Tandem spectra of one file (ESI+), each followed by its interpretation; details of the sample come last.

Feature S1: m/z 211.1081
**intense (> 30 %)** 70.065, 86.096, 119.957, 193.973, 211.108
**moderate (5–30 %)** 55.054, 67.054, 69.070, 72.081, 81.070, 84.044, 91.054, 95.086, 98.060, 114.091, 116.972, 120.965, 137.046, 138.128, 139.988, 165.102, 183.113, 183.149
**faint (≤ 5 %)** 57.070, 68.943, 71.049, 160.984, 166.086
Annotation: Ion formula probably C10H15N2O3+. (p = 0.69). Observed at 5.8 min.
Peak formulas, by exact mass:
  55.054 = C4H7+
  57.070 = C4H9+
  67.054 = C5H7+
  69.070 = C5H9+
  70.065 = C4H8N+
  71.049 = C4H7O+
  72.081 = C4H10N+
  81.070 = C6H9+
  84.044 = C4H6NO+
  86.096 = C5H12N+
  91.054 = C7H7+
  95.086 = C7H11+
  98.060 = C5H8NO+
  114.091 = C6H12NO+ (loss of C4H3NO2)
  165.102 = C9H13N2O+ (loss of CH2O2)
  166.086 = C9H12NO2+ (loss of CH3NO)
  183.113 = C9H15N2O2+ (loss of CO)
  211.108 = precursor

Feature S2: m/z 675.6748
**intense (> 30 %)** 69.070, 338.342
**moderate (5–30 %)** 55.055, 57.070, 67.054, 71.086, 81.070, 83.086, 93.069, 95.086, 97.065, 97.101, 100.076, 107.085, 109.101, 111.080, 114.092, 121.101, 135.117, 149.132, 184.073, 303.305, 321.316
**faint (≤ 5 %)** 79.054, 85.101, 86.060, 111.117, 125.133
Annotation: Ion formula probably C44H87N2O2+. A better scan would help confirm this. (p = 0.81). Observed at 3.6 min.
Peak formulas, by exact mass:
  55.055 = C4H7+
  57.070 = C4H9+
  67.054 = C5H7+
  69.070 = C5H9+
  71.086 = C5H11+
  79.054 = C6H7+
  81.070 = C6H9+
  83.086 = C6H11+
  85.101 = C6H13+
  86.060 = C4H8NO+
  93.069 = C7H9+
  95.086 = C7H11+
  97.065 = C6H9O+
  97.101 = C7H13+
  100.076 = C5H10NO+
  107.085 = C8H11+
  109.101 = C8H13+
  111.080 = C7H11O+
  111.117 = C8H15+
  114.092 = C6H12NO+
  121.101 = C9H13+
  135.117 = C10H15+
  149.132 = C11H17+
  303.305 = C22H39+
  321.316 = C22H41O+
  338.342 = C22H44NO+

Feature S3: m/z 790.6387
**intense (> 30 %)** 60.045, 184.073, 264.269, 282.279, 610.576, 628.587
**moderate (5–30 %)** 55.055, 56.050, 57.070, 67.054, 69.070, 71.086, 79.054, 81.070, 82.065, 83.086, 86.060, 86.096, 93.070, 95.085, 97.101, 125.000, 252.269, 254.284, 265.253, 270.279, 300.289, 592.566
Annotation: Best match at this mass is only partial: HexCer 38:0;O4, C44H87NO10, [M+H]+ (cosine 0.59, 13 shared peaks). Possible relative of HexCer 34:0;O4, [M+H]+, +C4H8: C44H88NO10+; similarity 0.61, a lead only. No confident formula. Precursor loses C6H10O5 to 628.587, C6H12O6 to 610.576. Fragments with one fitting formula: 97.101 C7H13+, 95.085 C7H11+, 93.070 C7H9+, 86.096 C5H12N+, 86.060 C4H8NO+, 83.086 C6H11+, 82.065 C5H8N+, 81.070 C6H9+, 79.054 C6H7+, 71.086 C5H11+, 69.070 C5H9+, 67.054 C5H7+, 60.045 C2H6NO+, 57.070 C4H9+, 56.050 C3H6N+, 55.055 C4H7+. Observed at 4.0 min.

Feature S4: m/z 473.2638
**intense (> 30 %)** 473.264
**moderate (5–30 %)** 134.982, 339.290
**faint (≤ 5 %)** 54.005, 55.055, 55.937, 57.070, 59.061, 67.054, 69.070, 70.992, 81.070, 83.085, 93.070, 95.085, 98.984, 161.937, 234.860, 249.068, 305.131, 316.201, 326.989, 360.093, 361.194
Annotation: Ion C22H43NaO7P+, likely [M+Na]+ of C22H43O7P; structure open. Class: Glycerophospholipids. A better scan would help confirm this. (p = 0.90). Observed at 3.8 min.
Peak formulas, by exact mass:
  55.055 = C4H7+
  57.070 = C4H9+
  67.054 = C5H7+
  69.070 = C5H9+
  81.070 = C6H9+
  83.085 = C6H11+
  93.070 = C7H9+
  95.085 = C7H11+
  134.982 = CH5NaO4P+
  339.290 = C21H39O3+
  473.264 = precursor
Chance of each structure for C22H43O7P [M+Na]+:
  CCCCCCCCC=CCCCCCCCC(=O)OCC(O)COP(=O)(O)OC, p=44%
  CCCCCCCCC=CCCCCCCCC(=O)OC(CO)COP(=O)(O)OC, p=6%
  none of these, p=50%

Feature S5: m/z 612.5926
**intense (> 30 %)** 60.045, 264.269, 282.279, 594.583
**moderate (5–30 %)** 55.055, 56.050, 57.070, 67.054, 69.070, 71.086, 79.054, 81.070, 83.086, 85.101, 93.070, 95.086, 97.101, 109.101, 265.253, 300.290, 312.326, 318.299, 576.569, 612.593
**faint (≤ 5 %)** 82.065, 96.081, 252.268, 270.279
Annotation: Tentatively the lipid Cer 38:0;O3 (C38H77NO4, [M+H]+). (p = 0.68). Observed at 4.6 min.
Peak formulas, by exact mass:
  55.055 = C4H7+
  56.050 = C3H6N+
  57.070 = C4H9+
  60.045 = C2H6NO+
  67.054 = C5H7+
  69.070 = C5H9+
  71.086 = C5H11+
  79.054 = C6H7+
  81.070 = C6H9+
  83.086 = C6H11+
  85.101 = C6H13+
  93.070 = C7H9+
  95.086 = C7H11+
  97.101 = C7H13+
  109.101 = C8H13+
  264.269 = C18H34N+
  265.253 = C18H33O+
  282.279 = C18H36NO+
  300.290 = C18H38NO2+
  312.326 = C20H42NO+
  594.583 = C38H76NO3+ (loss of H2O)
  612.593 = precursor

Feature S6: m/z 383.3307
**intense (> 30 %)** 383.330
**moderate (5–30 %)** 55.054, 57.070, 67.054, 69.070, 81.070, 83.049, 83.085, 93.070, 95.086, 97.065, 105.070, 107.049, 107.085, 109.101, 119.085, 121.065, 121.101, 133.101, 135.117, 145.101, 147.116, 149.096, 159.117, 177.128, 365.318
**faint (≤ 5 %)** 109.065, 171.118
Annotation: [M+H]+ of C27H42O; best candidate, uncertain: CC(C)CCCC(C)C1CCC2C3=CC=C4CC(=O)CCC4(C)C3CCC21C. (p = 0.69). Observed at 3.9 min.
Peak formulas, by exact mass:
  55.054 = C4H7+
  57.070 = C4H9+
  67.054 = C5H7+
  69.070 = C5H9+
  81.070 = C6H9+
  83.049 = C5H7O+
  83.085 = C6H11+
  93.070 = C7H9+
  95.086 = C7H11+
  97.065 = C6H9O+
  105.070 = C8H9+
  107.049 = C7H7O+
  107.085 = C8H11+
  109.065 = C7H9O+
  109.101 = C8H13+
  119.085 = C9H11+
  121.065 = C8H9O+
  121.101 = C9H13+
  133.101 = C10H13+
  135.117 = C10H15+
  145.101 = C11H13+
  147.116 = C11H15+
  149.096 = C10H13O+
  159.117 = C12H15+
  171.118 = C13H15+
  177.128 = C12H17O+
  383.330 = precursor
Chance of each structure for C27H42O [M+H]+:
  CC(C)CCCC(C)C1CCC2C3=CC=C4CC(=O)CCC4(C)C3CCC21C, p=69%
  none of these, p=31%

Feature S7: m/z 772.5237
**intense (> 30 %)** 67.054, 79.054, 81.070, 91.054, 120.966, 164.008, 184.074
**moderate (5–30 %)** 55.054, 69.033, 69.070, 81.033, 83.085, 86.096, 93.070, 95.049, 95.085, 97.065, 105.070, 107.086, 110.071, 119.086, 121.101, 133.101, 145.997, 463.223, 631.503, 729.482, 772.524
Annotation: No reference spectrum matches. No confident formula. Fragments with one fitting formula: 133.101 C10H13+, 121.101 C9H13+, 119.086 C9H11+, 110.071 C5H8N3+, 107.086 C8H11+, 105.070 C8H9+, 97.065 C6H9O+, 95.085 C7H11+, 95.049 C6H7O+, 93.070 C7H9+, 91.054 C7H7+, 86.096 C5H12N+, 83.085 C6H11+, 81.070 C6H9+, 81.033 C5H5O+, 79.054 C6H7+, 69.070 C5H9+, 69.033 C4H5O+, 67.054 C5H7+, 55.054 C4H7+. Observed at 4.8 min.

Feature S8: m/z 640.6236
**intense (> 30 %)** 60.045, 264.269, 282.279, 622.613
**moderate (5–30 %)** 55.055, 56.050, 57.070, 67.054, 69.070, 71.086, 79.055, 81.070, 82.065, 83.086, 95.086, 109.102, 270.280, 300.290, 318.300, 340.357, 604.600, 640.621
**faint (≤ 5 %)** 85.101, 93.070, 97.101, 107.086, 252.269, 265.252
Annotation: Tentatively the lipid Cer 40:0;O3 (C40H81NO4, [M+H]+). (p = 0.62). Observed at 5.0 min.
Peak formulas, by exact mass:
  55.055 = C4H7+
  56.050 = C3H6N+
  57.070 = C4H9+
  60.045 = C2H6NO+
  67.054 = C5H7+
  69.070 = C5H9+
  71.086 = C5H11+
  79.055 = C6H7+
  81.070 = C6H9+
  82.065 = C5H8N+
  83.086 = C6H11+
  85.101 = C6H13+
  93.070 = C7H9+
  95.086 = C7H11+
  97.101 = C7H13+
  109.102 = C8H13+
  264.269 = C18H34N+
  282.279 = C18H36NO+
  300.290 = C18H38NO2+
  318.300 = C18H40NO3+
  340.357 = C22H46NO+
  622.613 = C40H80NO3+ (loss of H2O)
  640.621 = precursor

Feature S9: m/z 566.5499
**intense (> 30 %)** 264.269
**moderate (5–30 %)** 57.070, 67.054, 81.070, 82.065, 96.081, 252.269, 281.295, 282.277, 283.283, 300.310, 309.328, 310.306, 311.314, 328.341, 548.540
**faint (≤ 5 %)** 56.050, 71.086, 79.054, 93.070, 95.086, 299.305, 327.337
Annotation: Tentatively the lipid Cer 36:1;O2 (C36H71NO3, [M+H]+). (p = 0.55). Observed at 4.7 min.
Peak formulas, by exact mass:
  56.050 = C3H6N+
  57.070 = C4H9+
  67.054 = C5H7+
  79.054 = C6H7+
  81.070 = C6H9+
  82.065 = C5H8N+
  93.070 = C7H9+
  96.081 = C6H10N+
  252.269 = C17H34N+
  264.269 = C18H34N+
  548.540 = C36H70NO2+ (loss of H2O)

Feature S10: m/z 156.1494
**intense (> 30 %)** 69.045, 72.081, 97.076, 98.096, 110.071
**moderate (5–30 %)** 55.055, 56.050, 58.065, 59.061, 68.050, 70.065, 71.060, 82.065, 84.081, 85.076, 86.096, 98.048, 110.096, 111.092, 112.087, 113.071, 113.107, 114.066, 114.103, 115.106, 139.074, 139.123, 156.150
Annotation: Ion C8H18N3+, likely [M+H]+ of C8H17N3; structure open. (p = 0.80). Observed at 4.8 min.
Peak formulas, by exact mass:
  55.055 = C4H7+
  56.050 = C3H6N+
  58.065 = C3H8N+ (loss of C5H10N2)
  59.061 = C2H7N2+ (loss of C6H11N)
  68.050 = C4H6N+ (loss of C4H12N2)
  69.045 = C3H5N2+ (loss of C5H13N)
  70.065 = C4H8N+ (loss of C4H10N2)
  71.060 = C3H7N2+ (loss of C5H11N)
  72.081 = C4H10N+ (loss of C4H8N2)
  82.065 = C5H8N+ (loss of C3H10N2)
  84.081 = C5H10N+ (loss of C3H8N2)
  85.076 = C4H9N2+ (loss of C4H9N)
  86.096 = C5H12N+ (loss of C3H6N2)
  97.076 = C5H9N2+ (loss of C3H9N)
  98.096 = C6H12N+ (loss of C2H6N2)
  110.096 = C7H12N+ (loss of CH6N2)
  111.092 = C6H11N2+ (loss of C2H7N)
  112.087 = C5H10N3+ (loss of C3H8)
  113.107 = C6H13N2+ (loss of C2H5N)
  114.103 = C5H12N3+ (loss of C3H6)
  139.123 = C8H15N2+ (loss of NH3)
  156.150 = precursor

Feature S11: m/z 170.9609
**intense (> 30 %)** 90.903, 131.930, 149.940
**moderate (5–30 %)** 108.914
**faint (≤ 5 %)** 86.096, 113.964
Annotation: Reads as inorganic or metal-containing ion. (p = 0.80). Observed at 5.9 min.

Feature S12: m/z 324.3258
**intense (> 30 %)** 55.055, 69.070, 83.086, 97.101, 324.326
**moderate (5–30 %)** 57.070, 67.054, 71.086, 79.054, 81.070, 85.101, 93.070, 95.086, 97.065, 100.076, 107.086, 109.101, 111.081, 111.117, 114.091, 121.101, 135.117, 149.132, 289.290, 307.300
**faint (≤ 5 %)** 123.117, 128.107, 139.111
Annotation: Probably FA 21:1 amide, C21H41NO, as [M+H]+. (p = 0.75). Observed at 3.5 min.
Peak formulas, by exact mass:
  55.055 = C4H7+
  57.070 = C4H9+
  67.054 = C5H7+
  69.070 = C5H9+
  71.086 = C5H11+
  79.054 = C6H7+
  81.070 = C6H9+
  83.086 = C6H11+
  85.101 = C6H13+
  93.070 = C7H9+
  95.086 = C7H11+
  97.065 = C6H9O+
  97.101 = C7H13+
  100.076 = C5H10NO+
  107.086 = C8H11+
  109.101 = C8H13+
  111.081 = C7H11O+
  111.117 = C8H15+
  114.091 = C6H12NO+
  121.101 = C9H13+
  123.117 = C9H15+
  128.107 = C7H14NO+
  135.117 = C10H15+
  139.111 = C9H15O+
  149.132 = C11H17+
  289.290 = C21H37+ (loss of H2O + NH3)
  307.300 = C21H39O+ (loss of NH3)
  324.326 = precursor

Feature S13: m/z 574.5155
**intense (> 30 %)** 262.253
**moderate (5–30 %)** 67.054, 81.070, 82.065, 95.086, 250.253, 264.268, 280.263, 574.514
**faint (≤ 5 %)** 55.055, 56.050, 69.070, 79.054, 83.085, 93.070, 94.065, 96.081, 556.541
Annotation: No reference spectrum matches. Tentative formulas, best first: C32H68N3O5+, score 0.15. Fragments with one fitting formula: 95.086 C7H11+, 82.065 C5H8N+, 81.070 C6H9+, 67.054 C5H7+. Observed at 4.4 min.

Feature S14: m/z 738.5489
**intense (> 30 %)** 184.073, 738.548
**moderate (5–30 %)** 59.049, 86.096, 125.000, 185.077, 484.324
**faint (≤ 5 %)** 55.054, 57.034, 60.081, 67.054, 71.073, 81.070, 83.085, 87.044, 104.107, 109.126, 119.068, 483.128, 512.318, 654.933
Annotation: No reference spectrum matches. Tentative formulas, best first: C40H77NNaO9+, score 0.26. Fragments with one fitting formula: 86.096 C5H12N+, 81.070 C6H9+, 59.049 C3H7O+. Observed at 3.7 min.

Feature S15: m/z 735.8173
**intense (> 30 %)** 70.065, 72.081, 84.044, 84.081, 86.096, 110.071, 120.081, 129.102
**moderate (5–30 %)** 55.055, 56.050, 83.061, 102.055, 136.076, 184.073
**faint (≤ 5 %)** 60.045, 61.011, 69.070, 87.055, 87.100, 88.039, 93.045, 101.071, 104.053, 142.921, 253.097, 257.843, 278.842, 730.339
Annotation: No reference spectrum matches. No confident formula. Fragments with one fitting formula: 136.076 C8H10NO+, 129.102 C6H13N2O+, 120.081 C8H10N+, 110.071 C5H8N3+, 102.055 C4H8NO2+, 86.096 C5H12N+, 84.081 C5H10N+, 84.044 C4H6NO+, 83.061 C4H7N2+, 72.081 C4H10N+, 70.065 C4H8N+, 56.050 C3H6N+, 55.055 C4H7+. Observed at 6.0 min.

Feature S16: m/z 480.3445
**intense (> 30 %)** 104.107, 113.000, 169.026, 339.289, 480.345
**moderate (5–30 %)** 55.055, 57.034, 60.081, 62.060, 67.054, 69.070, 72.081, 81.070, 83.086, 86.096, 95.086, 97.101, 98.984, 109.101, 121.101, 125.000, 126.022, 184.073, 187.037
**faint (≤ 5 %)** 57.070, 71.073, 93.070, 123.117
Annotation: Probably LPC O-16:1, C24H50NO6P, as [M+H]+. (p = 0.84). Observed at 3.9 min.
Peak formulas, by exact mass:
  55.055 = C4H7+
  57.034 = C3H5O+
  57.070 = C4H9+
  60.081 = C3H10N+
  62.060 = C2H8NO+
  67.054 = C5H7+
  69.070 = C5H9+
  72.081 = C4H10N+
  81.070 = C6H9+
  83.086 = C6H11+
  86.096 = C5H12N+
  93.070 = C7H9+
  95.086 = C7H11+
  97.101 = C7H13+
  98.984 = H4O4P+
  104.107 = C5H14NO+
  109.101 = C8H13+
  113.000 = CH6O4P+
  121.101 = C9H13+
  123.117 = C9H15+
  125.000 = C2H6O4P+
  169.026 = C4H10O5P+
  184.073 = C5H15NO4P+
  187.037 = C4H12O6P+
  339.289 = C21H39O3+
  480.345 = precursor

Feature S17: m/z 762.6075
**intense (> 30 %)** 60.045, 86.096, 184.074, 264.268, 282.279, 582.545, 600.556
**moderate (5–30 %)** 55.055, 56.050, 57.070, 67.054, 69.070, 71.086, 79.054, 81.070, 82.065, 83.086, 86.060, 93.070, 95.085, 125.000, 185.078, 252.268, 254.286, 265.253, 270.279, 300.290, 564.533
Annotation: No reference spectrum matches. No confident formula. Precursor loses C6H10O5 to 600.556, C6H12O6 to 582.545. Fragments with one fitting formula: 95.085 C7H11+, 93.070 C7H9+, 86.096 C5H12N+, 86.060 C4H8NO+, 83.086 C6H11+, 82.065 C5H8N+, 81.070 C6H9+, 79.054 C6H7+, 71.086 C5H11+, 69.070 C5H9+, 67.054 C5H7+, 60.045 C2H6NO+, 57.070 C4H9+, 56.050 C3H6N+, 55.055 C4H7+. Observed at 3.8 min.

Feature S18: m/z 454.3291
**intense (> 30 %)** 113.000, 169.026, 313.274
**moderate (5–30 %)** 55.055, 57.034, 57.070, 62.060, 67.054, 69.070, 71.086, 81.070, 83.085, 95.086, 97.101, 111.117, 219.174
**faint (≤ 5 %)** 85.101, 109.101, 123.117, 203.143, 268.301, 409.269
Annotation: Ion formula probably C22H49NO6P+. (p = 0.54). Observed at 3.9 min.
Peak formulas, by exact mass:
  55.055 = C4H7+
  57.034 = C3H5O+
  57.070 = C4H9+
  62.060 = C2H8NO+
  67.054 = C5H7+
  69.070 = C5H9+
  71.086 = C5H11+
  81.070 = C6H9+
  83.085 = C6H11+
  85.101 = C6H13+
  95.086 = C7H11+
  97.101 = C7H13+
  109.101 = C8H13+
  111.117 = C8H15+
  113.000 = CH6O4P+
  169.026 = C4H10O5P+
  219.174 = C15H23O+
  313.274 = C19H37O3+

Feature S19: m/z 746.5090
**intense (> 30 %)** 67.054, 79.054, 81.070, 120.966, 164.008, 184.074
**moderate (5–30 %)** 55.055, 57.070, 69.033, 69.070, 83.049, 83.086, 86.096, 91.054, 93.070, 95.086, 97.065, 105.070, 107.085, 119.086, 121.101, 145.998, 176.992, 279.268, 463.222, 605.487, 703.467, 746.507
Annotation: Ion formula probably C41H74NNaO7P+. Class: Glycerophospholipids. (p = 0.72). Observed at 4.7 min.
Peak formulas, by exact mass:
  55.055 = C4H7+
  57.070 = C4H9+
  67.054 = C5H7+
  69.033 = C4H5O+
  69.070 = C5H9+
  79.054 = C6H7+
  81.070 = C6H9+
  83.049 = C5H7O+
  83.086 = C6H11+
  86.096 = C5H12N+
  91.054 = C7H7+
  93.070 = C7H9+
  95.086 = C7H11+
  97.065 = C6H9O+
  105.070 = C8H9+
  107.085 = C8H11+
  119.086 = C9H11+
  121.101 = C9H13+
  145.998 = C2H6NNaO3P+
  164.008 = C2H8NNaO4P+
  176.992 = C3H7NaO5P+
  279.268 = C19H35O+
  463.222 = C23H37NaO6P+
  703.467 = C39H69NaO7P+ (loss of C2H5N)
  746.507 = precursor

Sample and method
Organism or sample type: Mus musculus
Mass spectrometer: Q Exactive
Preparation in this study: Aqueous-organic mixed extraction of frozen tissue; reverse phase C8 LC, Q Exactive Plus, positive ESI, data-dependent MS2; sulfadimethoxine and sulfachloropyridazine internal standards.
This injection: treatment: Trypanosoma cruzi infection; material: large intestine tissue; health: Chagas disease; setting: 2.5 cm from anus; method: reverse phase C8, positive ESI, Q Exactive Plus, ddMS2; time: 89 days post infection
Dataset: Mice GIMap Large-Intestine Positive
